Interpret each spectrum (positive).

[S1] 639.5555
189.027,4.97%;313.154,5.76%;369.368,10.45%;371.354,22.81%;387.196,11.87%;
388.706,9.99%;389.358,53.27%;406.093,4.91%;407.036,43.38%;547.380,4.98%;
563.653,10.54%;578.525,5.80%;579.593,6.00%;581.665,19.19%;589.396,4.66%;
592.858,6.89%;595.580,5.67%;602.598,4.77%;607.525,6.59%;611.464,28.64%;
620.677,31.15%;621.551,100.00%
Best ion formula, uncertain: C39H75O6+. Much of the strong signal is not assigned to this ion. Retention time: 99.3 min. Collision energy 35.

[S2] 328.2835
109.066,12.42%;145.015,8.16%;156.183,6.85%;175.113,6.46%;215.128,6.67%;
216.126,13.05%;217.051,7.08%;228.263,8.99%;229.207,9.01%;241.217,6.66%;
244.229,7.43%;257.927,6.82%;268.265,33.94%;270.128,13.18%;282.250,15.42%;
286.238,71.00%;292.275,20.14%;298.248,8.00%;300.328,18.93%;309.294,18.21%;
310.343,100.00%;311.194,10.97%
Best ion formula, uncertain: C19H38NO3+. This scan alone may not settle the call. Much of the strong signal is not assigned to this ion. The spectrum may be mixed. Retention time: 100.2 min. Collision energy 35.

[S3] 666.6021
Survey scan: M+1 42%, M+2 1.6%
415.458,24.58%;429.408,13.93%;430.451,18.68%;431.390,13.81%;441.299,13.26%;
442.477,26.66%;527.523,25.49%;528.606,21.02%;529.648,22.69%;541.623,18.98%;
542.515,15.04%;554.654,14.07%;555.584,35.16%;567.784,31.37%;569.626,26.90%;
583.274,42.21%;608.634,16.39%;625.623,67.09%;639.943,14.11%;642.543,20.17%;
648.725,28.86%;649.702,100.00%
Best ion formula, uncertain: C41H80NO5+. This scan alone may not settle the call. Much of the strong signal is not assigned to this ion. Retention time: 99.7 min. Collision energy 35.

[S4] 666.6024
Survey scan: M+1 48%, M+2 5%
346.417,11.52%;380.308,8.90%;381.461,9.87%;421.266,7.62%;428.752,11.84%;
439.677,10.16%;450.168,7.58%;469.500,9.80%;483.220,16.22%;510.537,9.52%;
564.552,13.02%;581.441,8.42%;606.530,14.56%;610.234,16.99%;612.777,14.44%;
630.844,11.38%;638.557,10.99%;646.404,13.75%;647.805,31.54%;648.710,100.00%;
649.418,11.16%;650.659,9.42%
Best ion formula, uncertain: C41H80NO5+. This scan alone may not settle the call. Much of the strong signal is not assigned to this ion. Retention time: 100.1 min. Collision energy 35.

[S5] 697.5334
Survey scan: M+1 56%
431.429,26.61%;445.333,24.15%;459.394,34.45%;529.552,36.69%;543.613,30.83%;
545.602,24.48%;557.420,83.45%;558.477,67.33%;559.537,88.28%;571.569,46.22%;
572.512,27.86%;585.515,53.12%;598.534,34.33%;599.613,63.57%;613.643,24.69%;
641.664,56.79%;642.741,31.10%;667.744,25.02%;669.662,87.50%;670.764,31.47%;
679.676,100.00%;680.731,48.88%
Likely inorganic or metal-containing ion. Estimated probability 0.65. Retention time: 99.5 min. Collision energy 35.

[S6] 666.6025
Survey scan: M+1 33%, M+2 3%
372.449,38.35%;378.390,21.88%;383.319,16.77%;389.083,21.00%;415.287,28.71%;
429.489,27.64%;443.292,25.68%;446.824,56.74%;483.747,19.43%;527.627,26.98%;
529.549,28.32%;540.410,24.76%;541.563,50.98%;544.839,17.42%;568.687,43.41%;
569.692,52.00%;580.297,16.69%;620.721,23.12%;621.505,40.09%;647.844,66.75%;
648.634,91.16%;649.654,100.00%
Best ion formula, uncertain: C41H80NO5+. This scan alone may not settle the call. Much of the strong signal is not assigned to this ion. Retention time: 99.5 min. Collision energy 35.

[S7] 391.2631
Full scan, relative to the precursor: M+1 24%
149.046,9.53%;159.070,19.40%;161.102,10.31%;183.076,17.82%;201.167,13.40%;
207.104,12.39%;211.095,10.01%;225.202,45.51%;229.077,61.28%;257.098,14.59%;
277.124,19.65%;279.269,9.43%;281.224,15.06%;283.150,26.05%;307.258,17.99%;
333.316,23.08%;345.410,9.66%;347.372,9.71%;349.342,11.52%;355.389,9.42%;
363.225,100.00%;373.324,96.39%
Best ion formula, uncertain: C27H35O2+. Another ion of the same compound would help confirm this. Much of the strong signal is not assigned to this ion. Retention time: 100.7 min. Collision energy 35.

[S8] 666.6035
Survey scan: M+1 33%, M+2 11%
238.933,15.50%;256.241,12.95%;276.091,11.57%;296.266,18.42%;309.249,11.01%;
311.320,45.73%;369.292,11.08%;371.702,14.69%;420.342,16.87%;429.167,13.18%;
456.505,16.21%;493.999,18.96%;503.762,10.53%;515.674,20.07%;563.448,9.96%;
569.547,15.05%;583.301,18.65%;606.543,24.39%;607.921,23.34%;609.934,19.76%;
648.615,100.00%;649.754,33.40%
Best ion formula, uncertain: C41H80NO5+. This scan alone may not settle the call. Much of the strong signal is not assigned to this ion. Retention time: 100.0 min. Collision energy 35.

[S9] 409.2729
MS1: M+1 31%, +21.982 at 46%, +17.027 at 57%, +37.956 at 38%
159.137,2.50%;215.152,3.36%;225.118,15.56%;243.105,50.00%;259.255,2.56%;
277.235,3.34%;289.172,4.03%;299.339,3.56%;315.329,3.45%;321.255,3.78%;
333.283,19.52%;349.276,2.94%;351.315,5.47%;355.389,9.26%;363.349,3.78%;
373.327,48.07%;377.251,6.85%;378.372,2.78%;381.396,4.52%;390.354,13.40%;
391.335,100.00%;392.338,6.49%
Best ion formula, uncertain: C27H37O3+. This scan alone may not settle the call. Much of the strong signal is not assigned to this ion. Retention time: 100.7 min. Collision energy 35.

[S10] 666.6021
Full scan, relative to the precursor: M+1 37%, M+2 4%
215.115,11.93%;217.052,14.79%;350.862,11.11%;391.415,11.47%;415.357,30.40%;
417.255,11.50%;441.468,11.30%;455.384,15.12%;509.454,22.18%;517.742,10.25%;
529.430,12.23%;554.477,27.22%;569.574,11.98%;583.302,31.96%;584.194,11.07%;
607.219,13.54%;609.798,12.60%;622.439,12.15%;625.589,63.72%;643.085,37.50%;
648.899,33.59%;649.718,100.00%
Best ion formula, uncertain: C41H80NO5+. This scan alone may not settle the call. Much of the strong signal is not assigned to this ion. Retention time: 99.7 min. Collision energy 35.

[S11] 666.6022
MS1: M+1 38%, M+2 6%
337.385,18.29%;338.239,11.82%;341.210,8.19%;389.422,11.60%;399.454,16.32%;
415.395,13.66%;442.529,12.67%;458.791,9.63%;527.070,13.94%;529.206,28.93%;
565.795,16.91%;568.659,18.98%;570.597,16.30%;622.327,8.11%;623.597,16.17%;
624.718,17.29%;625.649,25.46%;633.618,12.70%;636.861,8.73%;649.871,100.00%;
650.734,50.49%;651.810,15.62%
Best ion formula, uncertain: C41H80NO5+. This scan alone may not settle the call. Much of the strong signal is not assigned to this ion. Retention time: 99.8 min. Collision energy 35.

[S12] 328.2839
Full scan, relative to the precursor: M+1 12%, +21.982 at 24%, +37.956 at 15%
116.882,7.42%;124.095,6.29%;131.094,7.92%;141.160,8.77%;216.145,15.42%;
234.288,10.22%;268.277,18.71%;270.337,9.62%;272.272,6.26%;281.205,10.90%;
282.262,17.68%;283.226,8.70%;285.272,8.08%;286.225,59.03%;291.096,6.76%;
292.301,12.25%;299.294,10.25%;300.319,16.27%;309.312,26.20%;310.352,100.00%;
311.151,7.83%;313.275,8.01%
Best ion formula, uncertain: C19H38NO3+. Much of the strong signal is not assigned to this ion. Retention time: 100.1 min. Collision energy 35.

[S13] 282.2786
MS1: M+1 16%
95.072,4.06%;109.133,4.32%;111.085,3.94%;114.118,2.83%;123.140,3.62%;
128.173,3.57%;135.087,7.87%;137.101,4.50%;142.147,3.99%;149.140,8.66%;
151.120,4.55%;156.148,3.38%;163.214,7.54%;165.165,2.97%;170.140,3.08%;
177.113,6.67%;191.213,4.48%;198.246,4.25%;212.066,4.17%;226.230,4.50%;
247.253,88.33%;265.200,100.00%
Best ion formula, uncertain: C18H36NO+. This scan alone may not settle the call. Much of the strong signal is not assigned to this ion. Retention time: 100.2 min. Collision energy 35.

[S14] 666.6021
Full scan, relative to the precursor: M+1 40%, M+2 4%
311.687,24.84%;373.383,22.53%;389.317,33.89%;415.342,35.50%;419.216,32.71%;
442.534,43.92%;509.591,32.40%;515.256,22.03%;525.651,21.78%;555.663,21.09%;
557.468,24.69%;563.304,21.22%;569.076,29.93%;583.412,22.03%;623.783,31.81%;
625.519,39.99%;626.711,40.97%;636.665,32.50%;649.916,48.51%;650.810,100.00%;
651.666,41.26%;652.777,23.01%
Best ion formula, uncertain: C41H80NO5+. This scan alone may not settle the call. Much of the strong signal is not assigned to this ion. Retention time: 99.7 min. Collision energy 35.

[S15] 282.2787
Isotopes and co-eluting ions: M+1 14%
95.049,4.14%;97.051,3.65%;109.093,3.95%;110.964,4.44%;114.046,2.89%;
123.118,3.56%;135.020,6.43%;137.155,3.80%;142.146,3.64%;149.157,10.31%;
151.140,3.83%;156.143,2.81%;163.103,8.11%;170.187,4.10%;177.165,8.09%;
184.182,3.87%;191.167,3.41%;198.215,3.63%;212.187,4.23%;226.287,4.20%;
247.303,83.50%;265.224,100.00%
Best ion formula, uncertain: C18H36NO+. Much of the strong signal is not assigned to this ion. Retention time: 100.2 min. Collision energy 35.

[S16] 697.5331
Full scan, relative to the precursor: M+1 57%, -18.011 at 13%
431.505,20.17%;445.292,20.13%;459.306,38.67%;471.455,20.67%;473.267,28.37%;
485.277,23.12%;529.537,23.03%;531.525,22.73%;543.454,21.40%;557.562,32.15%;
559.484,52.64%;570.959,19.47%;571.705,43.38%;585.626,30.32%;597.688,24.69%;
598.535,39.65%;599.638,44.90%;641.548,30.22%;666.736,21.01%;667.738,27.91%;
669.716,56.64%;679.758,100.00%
Likely inorganic or metal-containing ion. Estimated probability 0.65. Retention time: 99.4 min. Collision energy 35.

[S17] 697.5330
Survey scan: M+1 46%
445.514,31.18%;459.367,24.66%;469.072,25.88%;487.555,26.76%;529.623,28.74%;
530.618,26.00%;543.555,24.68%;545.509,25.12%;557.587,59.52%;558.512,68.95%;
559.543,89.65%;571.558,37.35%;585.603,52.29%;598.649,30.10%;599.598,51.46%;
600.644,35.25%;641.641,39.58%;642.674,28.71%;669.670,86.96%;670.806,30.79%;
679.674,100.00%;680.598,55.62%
Likely inorganic or metal-containing ion. Estimated probability 0.65. Retention time: 99.4 min. Collision energy 35.

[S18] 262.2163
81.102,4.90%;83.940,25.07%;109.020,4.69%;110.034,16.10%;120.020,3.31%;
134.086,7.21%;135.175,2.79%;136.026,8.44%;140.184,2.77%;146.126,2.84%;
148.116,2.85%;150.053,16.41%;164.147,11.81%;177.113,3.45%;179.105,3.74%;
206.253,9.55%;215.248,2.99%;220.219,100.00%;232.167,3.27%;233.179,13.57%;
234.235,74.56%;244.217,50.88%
Best ion formula, uncertain: C17H28NO+. Much of the strong signal is not assigned to this ion. Retention time: 100.4 min. Collision energy 35.

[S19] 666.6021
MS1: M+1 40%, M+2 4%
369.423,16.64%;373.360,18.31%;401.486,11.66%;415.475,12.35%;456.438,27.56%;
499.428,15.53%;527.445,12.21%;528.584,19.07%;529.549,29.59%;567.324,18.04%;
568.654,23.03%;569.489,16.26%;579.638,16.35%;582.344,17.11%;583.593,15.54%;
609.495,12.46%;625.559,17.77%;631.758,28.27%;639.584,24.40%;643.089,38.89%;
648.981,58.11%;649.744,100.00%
Best ion formula, uncertain: C41H80NO5+. This scan alone may not settle the call. Much of the strong signal is not assigned to this ion. Retention time: 99.7 min. Collision energy 35.

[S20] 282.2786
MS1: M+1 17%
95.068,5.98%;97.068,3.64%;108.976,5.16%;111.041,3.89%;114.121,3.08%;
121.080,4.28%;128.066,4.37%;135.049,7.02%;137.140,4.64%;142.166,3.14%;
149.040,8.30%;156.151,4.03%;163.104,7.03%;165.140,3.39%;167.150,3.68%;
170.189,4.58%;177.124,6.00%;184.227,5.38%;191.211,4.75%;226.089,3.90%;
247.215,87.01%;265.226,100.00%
Best ion formula, uncertain: C18H36NO+. Much of the strong signal is not assigned to this ion. Retention time: 99.7 min. Collision energy 35.

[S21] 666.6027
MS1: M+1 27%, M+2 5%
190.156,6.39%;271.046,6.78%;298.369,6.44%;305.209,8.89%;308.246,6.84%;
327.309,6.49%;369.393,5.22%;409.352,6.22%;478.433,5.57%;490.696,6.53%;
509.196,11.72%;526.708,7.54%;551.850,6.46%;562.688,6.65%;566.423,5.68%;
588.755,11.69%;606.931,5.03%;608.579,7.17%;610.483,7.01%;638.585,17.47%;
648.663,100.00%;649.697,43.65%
Best ion formula, uncertain: C41H80NO5+. This scan alone may not settle the call. Much of the strong signal is not assigned to this ion. Retention time: 100.1 min. Collision energy 35.

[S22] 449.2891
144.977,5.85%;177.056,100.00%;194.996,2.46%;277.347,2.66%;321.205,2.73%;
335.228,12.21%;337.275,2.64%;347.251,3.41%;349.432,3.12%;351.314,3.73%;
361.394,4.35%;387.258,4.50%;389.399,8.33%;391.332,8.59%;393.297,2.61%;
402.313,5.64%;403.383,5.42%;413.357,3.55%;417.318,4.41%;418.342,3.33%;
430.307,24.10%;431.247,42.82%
Best ion formula, uncertain: C26H41O6+. The spectrum may be mixed. Retention time: 100.2 min. Collision energy 35.

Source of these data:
Listed for the study as a whole: Petroselinum crispum, blank sample
MS platform: LTQ-FT (Thermo Fisher Scientific)
Sample: cultivar: Paramount; tissue: root; organism: Petroselinum crispum; treatment: cultivation shelf grown
Project: LC-MS analysis of parsley
